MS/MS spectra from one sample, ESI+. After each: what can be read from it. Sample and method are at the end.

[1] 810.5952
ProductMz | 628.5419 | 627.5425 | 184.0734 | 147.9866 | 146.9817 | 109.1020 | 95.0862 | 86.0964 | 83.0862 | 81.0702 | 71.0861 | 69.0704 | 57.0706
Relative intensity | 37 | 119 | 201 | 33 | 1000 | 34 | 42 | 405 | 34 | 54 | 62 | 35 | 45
Ion formula probably C46H85NO8P+. This scan alone may not settle the call. Some main peaks are unassigned, so the spectrum may be mixed. Eluted at 351 s.

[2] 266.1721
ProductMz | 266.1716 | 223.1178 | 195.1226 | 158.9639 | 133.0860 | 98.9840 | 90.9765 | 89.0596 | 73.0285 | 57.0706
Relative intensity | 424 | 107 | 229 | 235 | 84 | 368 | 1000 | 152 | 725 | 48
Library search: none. No formula scored well. Eluted at 352 s.

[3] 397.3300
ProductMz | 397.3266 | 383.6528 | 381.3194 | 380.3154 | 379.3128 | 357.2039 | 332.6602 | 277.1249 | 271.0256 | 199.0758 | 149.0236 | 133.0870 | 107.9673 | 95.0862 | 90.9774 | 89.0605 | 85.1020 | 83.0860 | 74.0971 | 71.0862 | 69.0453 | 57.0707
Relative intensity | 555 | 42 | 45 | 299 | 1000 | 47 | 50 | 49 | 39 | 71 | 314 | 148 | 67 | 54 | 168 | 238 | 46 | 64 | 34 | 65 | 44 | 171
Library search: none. No formula scored well. Eluted at 354 s.

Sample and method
MS platform: Q Exactive
Study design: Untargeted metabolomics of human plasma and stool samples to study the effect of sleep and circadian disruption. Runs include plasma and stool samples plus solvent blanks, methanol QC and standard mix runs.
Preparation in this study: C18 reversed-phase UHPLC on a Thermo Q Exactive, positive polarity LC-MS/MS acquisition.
Sample: method: C18 RP-UHPLC, positive mode, Q Exactive; run type: pooled QC
Study: ONR HumanStudy
Keywords: Sleep
MassIVE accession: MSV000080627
